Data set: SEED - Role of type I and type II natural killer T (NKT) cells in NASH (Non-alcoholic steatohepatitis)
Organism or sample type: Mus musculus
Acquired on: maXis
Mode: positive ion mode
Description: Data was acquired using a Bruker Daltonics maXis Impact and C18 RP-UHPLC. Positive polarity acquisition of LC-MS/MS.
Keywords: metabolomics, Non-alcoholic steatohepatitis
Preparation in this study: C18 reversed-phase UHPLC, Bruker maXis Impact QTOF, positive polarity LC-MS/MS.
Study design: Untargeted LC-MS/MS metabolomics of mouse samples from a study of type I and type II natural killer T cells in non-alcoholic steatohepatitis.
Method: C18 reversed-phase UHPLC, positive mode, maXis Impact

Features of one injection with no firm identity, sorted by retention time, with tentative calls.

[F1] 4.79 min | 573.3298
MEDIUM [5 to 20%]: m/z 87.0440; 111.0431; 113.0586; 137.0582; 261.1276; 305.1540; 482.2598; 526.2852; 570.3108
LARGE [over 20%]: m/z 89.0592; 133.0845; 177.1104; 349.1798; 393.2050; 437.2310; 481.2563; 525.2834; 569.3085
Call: Fragments with one fitting formula: 89.0592 C4H9O2+, 87.0440 C4H7O2+. Often a marker: 89.0592 (polyethylene glycol unit); isomers are possible. No confident formula. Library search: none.

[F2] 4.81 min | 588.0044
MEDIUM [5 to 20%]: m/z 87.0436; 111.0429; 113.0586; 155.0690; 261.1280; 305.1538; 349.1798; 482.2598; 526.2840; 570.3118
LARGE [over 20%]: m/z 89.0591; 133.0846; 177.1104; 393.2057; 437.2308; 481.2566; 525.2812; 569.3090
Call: Fragments with one fitting formula: 89.0591 C4H9O2+, 87.0436 C4H7O2+. Often a marker: 89.0591 (polyethylene glycol unit); isomers are possible. No confident formula. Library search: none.

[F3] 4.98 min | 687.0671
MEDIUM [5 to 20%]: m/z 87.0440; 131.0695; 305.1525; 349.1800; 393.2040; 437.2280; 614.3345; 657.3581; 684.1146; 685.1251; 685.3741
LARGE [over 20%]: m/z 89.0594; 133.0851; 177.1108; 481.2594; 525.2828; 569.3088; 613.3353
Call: Fragments with one fitting formula: 89.0594 C4H9O2+, 87.0440 C4H7O2+. Often a marker: 89.0594 (polyethylene glycol unit); isomers are possible. No confident formula. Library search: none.

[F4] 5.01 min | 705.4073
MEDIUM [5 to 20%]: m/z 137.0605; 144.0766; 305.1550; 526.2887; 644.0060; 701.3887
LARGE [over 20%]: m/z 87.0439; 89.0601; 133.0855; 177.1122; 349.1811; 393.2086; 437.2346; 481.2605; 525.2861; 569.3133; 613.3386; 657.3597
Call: Fragments with one fitting formula: 144.0766 C5H10N3O2+, 137.0605 C8H9O2+, 89.0601 C4H9O2+, 87.0439 C4H7O2+. Often a marker: 89.0601 (polyethylene glycol unit); isomers are possible. No confident formula. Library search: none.

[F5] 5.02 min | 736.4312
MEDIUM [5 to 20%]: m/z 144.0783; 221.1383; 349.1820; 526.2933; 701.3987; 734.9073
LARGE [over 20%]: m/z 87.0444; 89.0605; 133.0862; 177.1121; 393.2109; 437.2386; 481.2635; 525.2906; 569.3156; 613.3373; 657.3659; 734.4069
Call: Fragments with one fitting formula: 133.0862 C6H13O3+, 89.0605 C4H9O2+, 87.0444 C4H7O2+. Often a marker: 133.0862 (polyethylene glycol unit), 89.0605 (polyethylene glycol unit); isomers are possible. No confident formula. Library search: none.

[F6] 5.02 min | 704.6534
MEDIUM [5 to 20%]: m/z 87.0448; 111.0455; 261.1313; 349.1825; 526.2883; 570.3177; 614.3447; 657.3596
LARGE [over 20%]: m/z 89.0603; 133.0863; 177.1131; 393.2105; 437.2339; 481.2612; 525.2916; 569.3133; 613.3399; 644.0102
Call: Fragments with one fitting formula: 133.0863 C6H13O3+, 89.0603 C4H9O2+, 87.0448 C4H7O2+. Often a marker: 133.0863 (polyethylene glycol unit), 89.0603 (polyethylene glycol unit); isomers are possible. No confident formula. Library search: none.

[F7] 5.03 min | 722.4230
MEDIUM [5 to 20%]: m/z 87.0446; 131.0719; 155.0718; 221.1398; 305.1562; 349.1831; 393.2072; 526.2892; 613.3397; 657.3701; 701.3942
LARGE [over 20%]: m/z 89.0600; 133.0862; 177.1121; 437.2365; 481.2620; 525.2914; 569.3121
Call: Fragments with one fitting formula: 133.0862 C6H13O3+, 89.0600 C4H9O2+, 87.0446 C4H7O2+. Often a marker: 133.0862 (polyethylene glycol unit), 89.0600 (polyethylene glycol unit); isomers are possible. No confident formula. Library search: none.

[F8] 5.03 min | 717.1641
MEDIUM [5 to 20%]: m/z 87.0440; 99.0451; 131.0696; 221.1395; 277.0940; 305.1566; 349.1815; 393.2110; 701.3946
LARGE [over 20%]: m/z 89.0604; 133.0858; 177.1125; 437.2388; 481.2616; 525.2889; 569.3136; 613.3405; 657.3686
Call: Fragments with one fitting formula: 89.0604 C4H9O2+, 87.0440 C4H7O2+. Often a marker: 89.0604 (polyethylene glycol unit); isomers are possible. No confident formula. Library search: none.
